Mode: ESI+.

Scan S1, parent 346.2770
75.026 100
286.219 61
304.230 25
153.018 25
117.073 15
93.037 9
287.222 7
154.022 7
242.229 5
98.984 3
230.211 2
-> Neutral losses: C3H6 to 304.230. Tentative formulas, best first: C19H40NO2S+, score 0.13. tR 152 s.

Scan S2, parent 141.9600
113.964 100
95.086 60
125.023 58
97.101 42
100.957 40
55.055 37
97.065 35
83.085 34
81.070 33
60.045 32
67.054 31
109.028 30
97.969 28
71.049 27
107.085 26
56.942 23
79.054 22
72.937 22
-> Reads as iron adduct ion (FeC3H4NO2+). tR 152 s.

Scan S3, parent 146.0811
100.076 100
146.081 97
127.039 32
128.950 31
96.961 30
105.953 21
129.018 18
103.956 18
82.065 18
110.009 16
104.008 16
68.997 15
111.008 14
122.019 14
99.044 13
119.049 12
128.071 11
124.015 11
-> Ion C6H12NO3+, likely [M+H]+ of C6H11NO3; structure open. tR 152 s.

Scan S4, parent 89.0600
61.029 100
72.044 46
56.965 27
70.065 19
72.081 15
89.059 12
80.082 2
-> Neutral losses: C2H4 to 61.029. Low-mass fragments fit 61.029 C2H5O2+. tR 152 s.

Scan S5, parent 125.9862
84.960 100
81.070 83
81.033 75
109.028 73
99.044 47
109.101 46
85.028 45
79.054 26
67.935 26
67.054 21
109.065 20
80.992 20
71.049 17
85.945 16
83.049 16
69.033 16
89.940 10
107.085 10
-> Unknown. tR 153 s.

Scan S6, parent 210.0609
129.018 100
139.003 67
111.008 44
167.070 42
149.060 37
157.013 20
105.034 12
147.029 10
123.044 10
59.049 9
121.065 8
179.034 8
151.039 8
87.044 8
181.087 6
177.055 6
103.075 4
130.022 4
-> [M+NH4]+ of C6H8O7; best candidate, uncertain: Citric acid, O=C(O)CC(O)(CC(=O)O)C(=O)O. Class: Carboxylic acids and derivatives. tR 153 s.
Possible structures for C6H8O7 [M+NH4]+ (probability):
64% Citric acid, O=C(O)CC(O)(CC(=O)O)C(=O)O
6% 2-(dioxiran-3-ylmethyl)-2-hydroxybutanedioic acid, O=C(O)CC(O)(CC1OO1)C(=O)O
5% 2-[(3R)-3,5,5-trihydroxy-2-oxooxolan-3-yl]acetic acid, O=C(O)CC1(O)CC(O)(O)OC1=O
5% 2-(1-hydroperoxyethenyl)-2-hydroxybutanedioic acid, C=C(OO)C(O)(CC(=O)O)C(=O)O
20% none of these
Annotated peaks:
59.049 = C3H7O+
87.044 = C4H7O2+
103.075 = C5H11O2+
111.008 = C5H3O3+ (CH9NO4 lost)
129.018 = C5H5O4+ (CH7NO3 lost)
147.029 = C5H7O5+ (CH5NO2 lost)
157.013 = C6H5O5+ (2 H2O + NH3 lost)

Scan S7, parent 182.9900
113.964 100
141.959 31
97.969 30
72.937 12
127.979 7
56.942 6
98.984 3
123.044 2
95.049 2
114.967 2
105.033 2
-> Reads as inorganic or metal-containing ion. tR 154 s.

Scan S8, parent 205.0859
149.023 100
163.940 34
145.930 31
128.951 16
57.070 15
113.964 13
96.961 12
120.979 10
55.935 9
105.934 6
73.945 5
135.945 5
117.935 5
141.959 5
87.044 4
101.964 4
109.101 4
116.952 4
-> [M+H-H2O]+ of C12H14O4; best candidate, uncertain: Monobutyl phthalate, CCCCOC(=O)c1ccccc1C(=O)O. Some main peaks are unassigned, so the spectrum may be mixed. tR 154 s.

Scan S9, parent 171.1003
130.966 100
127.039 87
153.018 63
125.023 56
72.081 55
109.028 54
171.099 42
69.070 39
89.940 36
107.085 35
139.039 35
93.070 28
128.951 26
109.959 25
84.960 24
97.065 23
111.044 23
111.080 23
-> Ion formula C9H15O3+; adduct and structure open. A better scan would help confirm this. Some main peaks are unassigned, so the spectrum may be mixed. tR 155 s.

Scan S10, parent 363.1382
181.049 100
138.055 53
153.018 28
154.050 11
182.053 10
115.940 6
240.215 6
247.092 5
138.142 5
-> Tentative formulas, best first: C14H23N2O9+, score 0.10. tR 156 s.

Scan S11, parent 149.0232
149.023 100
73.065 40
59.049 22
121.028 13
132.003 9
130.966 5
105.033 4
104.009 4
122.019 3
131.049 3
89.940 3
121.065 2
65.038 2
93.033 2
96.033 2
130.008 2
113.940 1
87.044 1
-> Best ion formula, uncertain: C8H5O3+. A better scan would help confirm this. tR 157 s.

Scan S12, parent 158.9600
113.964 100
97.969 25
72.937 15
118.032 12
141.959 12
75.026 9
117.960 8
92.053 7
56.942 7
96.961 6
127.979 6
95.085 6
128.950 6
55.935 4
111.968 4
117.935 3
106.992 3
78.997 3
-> Reads as inorganic or metal-containing ion. tR 157 s.

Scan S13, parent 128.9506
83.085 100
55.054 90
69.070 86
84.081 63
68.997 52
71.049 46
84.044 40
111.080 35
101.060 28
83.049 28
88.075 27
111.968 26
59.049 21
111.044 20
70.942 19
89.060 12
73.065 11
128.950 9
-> Unknown. tR 158 s.

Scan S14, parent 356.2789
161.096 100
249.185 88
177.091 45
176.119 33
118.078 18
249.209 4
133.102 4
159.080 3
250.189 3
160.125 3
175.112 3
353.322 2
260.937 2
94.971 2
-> [M+NH4]+ of C20H34O4; best candidate, uncertain: 1,4-bis(2-tert-butylperoxypropan-2-yl)benzene, CC(C)(C)OOC(C)(C)c1ccc(C(C)(C)OOC(C)(C)C)cc1. tR 158 s.
Possible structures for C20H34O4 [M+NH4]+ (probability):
57% 1,4-bis(2-tert-butylperoxypropan-2-yl)benzene, CC(C)(C)OOC(C)(C)c1ccc(C(C)(C)OOC(C)(C)C)cc1
43% none of these
Annotated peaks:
161.096 = C11H13O+
177.091 = C11H13O2+

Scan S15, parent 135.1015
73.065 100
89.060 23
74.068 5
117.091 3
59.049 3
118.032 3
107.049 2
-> [M+H]+ of C6H14O3, probably 2-(2-Ethoxyethoxy)ethanol, CCOCCOCCO. Class: Organooxygen compounds. tR 159 s.
Possible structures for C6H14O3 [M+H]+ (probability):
80% 2-(2-Ethoxyethoxy)ethanol, CCOCCOCCO
20% none of these
Annotated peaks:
73.065 = C4H9O+ (C2H6O2 lost)
89.060 = C4H9O2+ (C2H6O lost)

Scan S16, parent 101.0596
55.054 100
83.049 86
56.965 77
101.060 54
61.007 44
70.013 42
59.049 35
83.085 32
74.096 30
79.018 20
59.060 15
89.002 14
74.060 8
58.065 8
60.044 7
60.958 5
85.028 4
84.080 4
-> Ion C5H9O2+, likely [M+H]+ of C5H8O2; structure open. tR 159 s.

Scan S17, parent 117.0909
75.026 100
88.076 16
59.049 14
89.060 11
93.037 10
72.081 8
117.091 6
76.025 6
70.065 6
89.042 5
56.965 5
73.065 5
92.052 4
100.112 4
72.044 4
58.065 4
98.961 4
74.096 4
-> Best ion formula, uncertain: C6H13O2+. A better scan would help confirm this. Some main peaks are unassigned, so the spectrum may be mixed. tR 161 s.

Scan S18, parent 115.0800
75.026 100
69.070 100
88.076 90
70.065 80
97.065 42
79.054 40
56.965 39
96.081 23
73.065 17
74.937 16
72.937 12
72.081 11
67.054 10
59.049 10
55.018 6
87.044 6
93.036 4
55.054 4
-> Unassigned. tR 162 s.

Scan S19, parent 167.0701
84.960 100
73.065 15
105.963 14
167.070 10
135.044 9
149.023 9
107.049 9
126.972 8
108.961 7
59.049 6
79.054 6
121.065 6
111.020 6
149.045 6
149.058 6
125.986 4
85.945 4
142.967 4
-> Ion C9H11O3+, likely [M+H]+ of C9H10O3; structure open. Some main peaks are unassigned, so the spectrum may be mixed. tR 163 s.

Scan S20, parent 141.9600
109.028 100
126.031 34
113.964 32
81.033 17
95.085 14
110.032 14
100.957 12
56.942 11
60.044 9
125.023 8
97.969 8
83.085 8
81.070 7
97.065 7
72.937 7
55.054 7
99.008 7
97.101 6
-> Reads as iron adduct ion (FeC3H4NO2+). A better scan would help confirm this. tR 164 s.

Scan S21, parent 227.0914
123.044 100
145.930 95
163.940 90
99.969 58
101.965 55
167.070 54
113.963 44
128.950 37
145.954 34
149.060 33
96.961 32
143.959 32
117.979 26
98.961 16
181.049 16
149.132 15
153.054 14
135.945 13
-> Ion C11H15O5+, likely [M+H]+ of C11H14O5; structure open. Some main peaks are unassigned, so the spectrum may be mixed. tR 165 s.

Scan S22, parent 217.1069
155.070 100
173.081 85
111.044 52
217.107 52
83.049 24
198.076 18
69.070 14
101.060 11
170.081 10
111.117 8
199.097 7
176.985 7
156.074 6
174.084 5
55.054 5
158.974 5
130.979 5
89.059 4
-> [M+H]+ of C10H16O5; best candidate, uncertain: Lactone G (AA-DEG), O=C1CCCCC(=O)OCCOCCO1. tR 166 s.
Possible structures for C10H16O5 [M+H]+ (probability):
60% Lactone G (AA-DEG), O=C1CCCCC(=O)OCCOCCO1
40% none of these
Annotated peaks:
55.054 = C4H7+
69.070 = C5H9+
83.049 = C5H7O+
89.059 = C4H9O2+
101.060 = C5H9O2+
111.044 = C6H7O2+
111.117 = C8H15+
155.070 = C8H11O3+ (C2H6O2 lost)
173.081 = C8H13O4+ (C2H4O lost)
199.097 = C10H15O4+ (H2O lost)
217.107 = C10H17O5+ precursor

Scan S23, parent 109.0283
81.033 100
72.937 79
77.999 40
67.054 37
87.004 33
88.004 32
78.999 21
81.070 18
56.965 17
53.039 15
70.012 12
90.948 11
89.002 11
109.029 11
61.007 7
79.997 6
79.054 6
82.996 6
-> Ion formula C6H5O2+; adduct and structure open. Possibly formed in the source. Some main peaks are unassigned, so the spectrum may be mixed. tR 166 s.

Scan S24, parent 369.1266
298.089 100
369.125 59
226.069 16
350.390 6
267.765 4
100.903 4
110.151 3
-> Tentative formulas, best first: C20H21N2O3S+, score 0.19. tR 167 s.

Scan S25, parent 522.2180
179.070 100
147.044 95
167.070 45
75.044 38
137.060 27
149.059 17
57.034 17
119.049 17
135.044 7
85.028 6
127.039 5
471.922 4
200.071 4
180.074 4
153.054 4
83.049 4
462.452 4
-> Ion C22H36NO13+, likely [M+NH4]+ of C22H32O13; structure open. tR 167 s.
Annotated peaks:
57.034 = C3H5O+
75.044 = C3H7O2+
85.028 = C4H5O2+
119.049 = C8H7O+
127.039 = C6H7O3+
135.044 = C8H7O2+
137.060 = C8H9O2+
147.044 = C9H7O2+
149.059 = C9H9O2+
167.070 = C9H11O3+
179.070 = C10H11O3+
200.071 = C12H10NO2+

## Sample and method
Listed for the study as a whole: Bacteria, Fungi
Instrument: Q Exactive Plus
Preparation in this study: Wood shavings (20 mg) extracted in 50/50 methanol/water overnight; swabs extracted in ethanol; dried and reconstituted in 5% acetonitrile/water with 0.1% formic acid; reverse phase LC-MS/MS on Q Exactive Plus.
Method: reverse phase LC-MS/MS, Q Exactive Plus
Extract: 50% methanol soak
Material: wood shavings extract
Study: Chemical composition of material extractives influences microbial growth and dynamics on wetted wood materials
Keywords: metabolomics, built environment, wood
